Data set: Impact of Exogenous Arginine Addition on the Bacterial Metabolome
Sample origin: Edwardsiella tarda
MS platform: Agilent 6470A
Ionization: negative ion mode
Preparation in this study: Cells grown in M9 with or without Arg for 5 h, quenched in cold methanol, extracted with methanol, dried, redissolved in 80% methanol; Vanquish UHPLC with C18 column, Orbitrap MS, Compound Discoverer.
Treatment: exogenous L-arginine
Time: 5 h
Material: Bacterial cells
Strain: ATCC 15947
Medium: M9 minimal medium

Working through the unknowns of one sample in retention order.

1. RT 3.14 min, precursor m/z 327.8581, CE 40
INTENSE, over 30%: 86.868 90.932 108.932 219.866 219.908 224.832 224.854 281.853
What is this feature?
Likely inorganic or metal-containing ion. The spectrum may be mixed.

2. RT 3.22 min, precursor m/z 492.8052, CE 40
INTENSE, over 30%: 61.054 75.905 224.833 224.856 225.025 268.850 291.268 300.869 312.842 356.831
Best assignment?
Likely inorganic or metal-containing ion.

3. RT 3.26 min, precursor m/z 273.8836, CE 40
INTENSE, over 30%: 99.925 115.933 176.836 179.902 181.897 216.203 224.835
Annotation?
Likely inorganic or metal-containing ion.

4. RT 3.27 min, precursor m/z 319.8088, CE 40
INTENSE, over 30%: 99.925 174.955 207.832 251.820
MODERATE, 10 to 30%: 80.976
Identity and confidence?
Likely inorganic or metal-containing ion.

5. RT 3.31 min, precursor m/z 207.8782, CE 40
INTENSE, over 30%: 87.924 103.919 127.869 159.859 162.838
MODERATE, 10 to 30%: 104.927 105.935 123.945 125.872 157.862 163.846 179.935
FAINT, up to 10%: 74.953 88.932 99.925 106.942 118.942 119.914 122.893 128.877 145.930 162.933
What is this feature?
Likely inorganic or metal-containing ion. The spectrum may be mixed.

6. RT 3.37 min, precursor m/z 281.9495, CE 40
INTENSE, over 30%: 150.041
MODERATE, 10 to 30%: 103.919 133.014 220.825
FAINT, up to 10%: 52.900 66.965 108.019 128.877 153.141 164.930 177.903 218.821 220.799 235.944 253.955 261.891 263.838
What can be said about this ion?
Likely inorganic or metal-containing ion. A better scan would help confirm this. The spectrum may be mixed.

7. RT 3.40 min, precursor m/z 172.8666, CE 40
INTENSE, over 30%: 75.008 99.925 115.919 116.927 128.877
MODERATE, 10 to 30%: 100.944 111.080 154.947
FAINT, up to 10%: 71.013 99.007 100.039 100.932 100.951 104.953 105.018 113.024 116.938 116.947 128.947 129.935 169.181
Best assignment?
Likely inorganic or metal-containing ion. The spectrum may be mixed.

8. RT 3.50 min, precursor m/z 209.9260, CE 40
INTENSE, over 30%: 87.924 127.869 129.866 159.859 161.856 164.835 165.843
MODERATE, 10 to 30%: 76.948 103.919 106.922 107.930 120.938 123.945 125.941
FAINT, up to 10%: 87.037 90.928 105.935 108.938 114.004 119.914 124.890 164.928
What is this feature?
Likely inorganic or metal-containing ion. The spectrum may be mixed.

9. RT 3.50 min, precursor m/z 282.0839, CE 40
INTENSE, over 30%: 133.014 150.041 [C5H4N5O- (loss of C5H8O4)] 282.084 [C10H12N5O5- precursor]
FAINT, up to 10%: 103.919 108.019 [C4H2N3O- (loss of C6H10N2O4)] 128.877 164.930 186.092 243.878 263.841
What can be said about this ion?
Tentatively Guanosine, Nc1nc2c(ncn2C2OC(CO)C(O)C2O)c(=O)[nH]1 or a related isomer (C10H13N5O5, [M-H]-).
Structure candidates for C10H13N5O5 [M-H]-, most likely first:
Guanosine, Nc1nc2c(ncn2C2OC(CO)C(O)C2O)c(=O)[nH]1 (10%)
Crotonoside, Nc1nc(O)nc2c1ncn2C1OC(CO)C(O)C1O (4%)
Nc1nc2c(ncn2CC2OC(O)C(O)C2O)c(=O)[nH]1 (3%)
something else (83%)

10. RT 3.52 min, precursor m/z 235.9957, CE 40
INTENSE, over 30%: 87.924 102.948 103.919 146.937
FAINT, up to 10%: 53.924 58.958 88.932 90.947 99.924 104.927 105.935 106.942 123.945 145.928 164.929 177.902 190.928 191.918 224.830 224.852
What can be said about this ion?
Likely inorganic or metal-containing ion. The spectrum may be mixed.

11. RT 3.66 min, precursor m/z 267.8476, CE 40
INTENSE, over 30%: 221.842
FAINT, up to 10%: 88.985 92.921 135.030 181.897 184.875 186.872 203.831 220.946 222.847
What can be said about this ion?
Likely inorganic or metal-containing ion.

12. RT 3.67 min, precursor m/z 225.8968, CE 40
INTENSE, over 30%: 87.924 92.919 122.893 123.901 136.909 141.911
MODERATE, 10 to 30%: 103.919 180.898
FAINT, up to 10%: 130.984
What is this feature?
Likely inorganic or metal-containing ion.

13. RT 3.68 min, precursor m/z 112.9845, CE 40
INTENSE, over 30%: 68.995 [CF3- (loss of CO2)]
FAINT, up to 10%: 69.033 84.990 85.028 92.124 97.930 112.984 [C2F3O2- precursor]
Identity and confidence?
[M-H]- of C2HF3O2, probably Trifluoroacetic acid, O=C(O)C(F)(F)F.
Structure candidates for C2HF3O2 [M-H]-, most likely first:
Trifluoroacetic acid, O=C(O)C(F)(F)F (82%)
something else (18%)

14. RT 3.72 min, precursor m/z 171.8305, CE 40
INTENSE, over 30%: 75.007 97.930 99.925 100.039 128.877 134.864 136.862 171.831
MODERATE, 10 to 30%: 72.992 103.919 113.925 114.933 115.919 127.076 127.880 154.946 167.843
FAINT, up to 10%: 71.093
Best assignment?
Likely inorganic or metal-containing ion. The spectrum may be mixed.

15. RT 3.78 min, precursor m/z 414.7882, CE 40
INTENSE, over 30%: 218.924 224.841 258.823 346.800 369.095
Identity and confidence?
Likely inorganic or metal-containing ion.

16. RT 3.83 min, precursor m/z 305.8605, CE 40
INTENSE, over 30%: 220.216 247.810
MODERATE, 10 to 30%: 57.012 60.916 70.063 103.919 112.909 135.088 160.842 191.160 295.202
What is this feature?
Likely inorganic or metal-containing ion. A better scan would help confirm this.

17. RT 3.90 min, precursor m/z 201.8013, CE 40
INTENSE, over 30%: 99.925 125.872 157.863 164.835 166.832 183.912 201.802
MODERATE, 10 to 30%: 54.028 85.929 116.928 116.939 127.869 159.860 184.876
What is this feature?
Likely inorganic or metal-containing ion. The spectrum may be mixed.

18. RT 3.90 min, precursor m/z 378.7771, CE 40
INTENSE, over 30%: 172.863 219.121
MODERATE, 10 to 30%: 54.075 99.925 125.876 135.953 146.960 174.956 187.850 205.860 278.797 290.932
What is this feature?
Likely inorganic or metal-containing ion. A better scan would help confirm this.

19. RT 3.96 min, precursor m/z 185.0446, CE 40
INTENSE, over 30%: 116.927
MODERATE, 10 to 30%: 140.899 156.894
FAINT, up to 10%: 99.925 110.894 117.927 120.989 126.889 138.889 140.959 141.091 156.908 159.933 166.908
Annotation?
Likely inorganic or metal-containing ion. The spectrum may be mixed.

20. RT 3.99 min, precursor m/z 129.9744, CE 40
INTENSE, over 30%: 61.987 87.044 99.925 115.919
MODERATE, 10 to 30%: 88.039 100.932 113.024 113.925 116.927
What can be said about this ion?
Likely inorganic or metal-containing ion. The spectrum may be mixed.

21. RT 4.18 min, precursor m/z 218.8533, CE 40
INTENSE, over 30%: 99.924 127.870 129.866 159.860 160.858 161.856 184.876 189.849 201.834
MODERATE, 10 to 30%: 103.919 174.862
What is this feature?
Likely inorganic or metal-containing ion. The spectrum may be mixed.

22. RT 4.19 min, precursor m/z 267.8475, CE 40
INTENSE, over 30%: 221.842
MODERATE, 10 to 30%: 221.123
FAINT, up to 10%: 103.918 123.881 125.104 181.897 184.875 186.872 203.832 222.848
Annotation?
Likely inorganic or metal-containing ion.
